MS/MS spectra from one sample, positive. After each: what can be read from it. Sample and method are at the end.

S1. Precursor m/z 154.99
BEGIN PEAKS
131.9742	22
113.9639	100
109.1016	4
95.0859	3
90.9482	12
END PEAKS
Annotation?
Probably not a sample metabolite as such: iron adduct ion, FeC4H7N2O+. It comes off at 371 s.

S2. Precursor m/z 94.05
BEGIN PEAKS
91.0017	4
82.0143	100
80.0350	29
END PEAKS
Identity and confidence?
Probably not a sample metabolite as such: magnesium adduct ion, MgC4H8N+. It comes off at 372 s.

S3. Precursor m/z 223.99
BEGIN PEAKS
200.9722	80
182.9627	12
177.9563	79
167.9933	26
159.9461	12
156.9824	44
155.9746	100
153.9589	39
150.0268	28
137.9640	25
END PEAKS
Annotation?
Reads as inorganic or metal-containing ion. It comes off at 373 s.

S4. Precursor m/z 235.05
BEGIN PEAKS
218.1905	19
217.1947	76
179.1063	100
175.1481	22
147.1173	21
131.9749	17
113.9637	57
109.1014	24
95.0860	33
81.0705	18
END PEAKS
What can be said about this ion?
Small ions: 81.0705 C6H9+. It comes off at 374 s.

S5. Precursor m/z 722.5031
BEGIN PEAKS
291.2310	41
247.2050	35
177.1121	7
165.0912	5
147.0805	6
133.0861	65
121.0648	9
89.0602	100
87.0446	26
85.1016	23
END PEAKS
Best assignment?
Small ions: 89.0602 C4H9O2+, 87.0446 C4H7O2+, 85.1016 C6H13+. It comes off at 375 s.

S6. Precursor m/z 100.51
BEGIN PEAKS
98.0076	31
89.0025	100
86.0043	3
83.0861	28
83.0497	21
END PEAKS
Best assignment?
Not annotated. It comes off at 376 s.

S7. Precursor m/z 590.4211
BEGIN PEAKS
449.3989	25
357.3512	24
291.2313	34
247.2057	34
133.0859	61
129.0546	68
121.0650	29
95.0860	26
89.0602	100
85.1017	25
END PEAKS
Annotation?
Small ions: 95.0860 C7H11+, 89.0602 C4H9O2+, 85.1017 C6H13+. It comes off at 378 s.

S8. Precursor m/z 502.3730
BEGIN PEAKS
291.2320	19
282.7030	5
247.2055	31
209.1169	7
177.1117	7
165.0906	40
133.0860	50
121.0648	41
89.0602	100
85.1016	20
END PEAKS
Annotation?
Small ions: 89.0602 C4H9O2+, 85.1016 C6H13+. It comes off at 378 s.

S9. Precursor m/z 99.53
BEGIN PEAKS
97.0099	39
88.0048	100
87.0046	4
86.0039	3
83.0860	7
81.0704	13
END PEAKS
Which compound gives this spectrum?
Unassigned. It comes off at 379 s.

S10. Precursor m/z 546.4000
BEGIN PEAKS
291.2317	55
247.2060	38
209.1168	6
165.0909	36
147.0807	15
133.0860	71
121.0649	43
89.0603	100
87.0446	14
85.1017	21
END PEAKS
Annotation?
Small ions: 89.0603 C4H9O2+, 87.0446 C4H7O2+, 85.1017 C6H13+. It comes off at 380 s.

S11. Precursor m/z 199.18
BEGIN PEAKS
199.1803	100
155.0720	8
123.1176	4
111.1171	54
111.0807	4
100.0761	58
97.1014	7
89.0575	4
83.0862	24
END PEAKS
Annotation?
Small ions: 111.1171 C8H15+, 100.0761 C5H10NO+, 83.0862 C6H11+. It comes off at 382 s.

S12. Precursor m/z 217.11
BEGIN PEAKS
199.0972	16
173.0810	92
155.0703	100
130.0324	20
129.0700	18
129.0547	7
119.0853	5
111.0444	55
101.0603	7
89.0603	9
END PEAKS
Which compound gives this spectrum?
Unknown. It comes off at 382 s.

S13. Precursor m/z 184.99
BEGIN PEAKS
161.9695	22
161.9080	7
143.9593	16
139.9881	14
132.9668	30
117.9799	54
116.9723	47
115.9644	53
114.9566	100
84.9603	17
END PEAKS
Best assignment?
Reads as inorganic or metal-containing ion. It comes off at 382 s.

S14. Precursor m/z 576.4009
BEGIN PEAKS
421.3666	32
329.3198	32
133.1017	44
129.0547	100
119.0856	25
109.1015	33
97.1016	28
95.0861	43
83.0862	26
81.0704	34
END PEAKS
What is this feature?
Small ions: 133.1017 C10H13+, 95.0861 C7H11+, 81.0704 C6H9+. It comes off at 384 s.

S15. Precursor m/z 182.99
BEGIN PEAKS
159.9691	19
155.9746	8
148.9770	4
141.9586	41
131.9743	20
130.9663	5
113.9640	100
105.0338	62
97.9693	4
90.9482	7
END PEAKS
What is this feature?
Reads as inorganic or metal-containing ion. It comes off at 385 s.

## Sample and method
Instrument: Q Exactive
Preparation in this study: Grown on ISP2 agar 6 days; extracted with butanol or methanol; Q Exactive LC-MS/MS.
Run details: strain: J1074; run type: medium control; time: 6 days; medium: ISP2 agar
Study: Streptomyces albus J1074
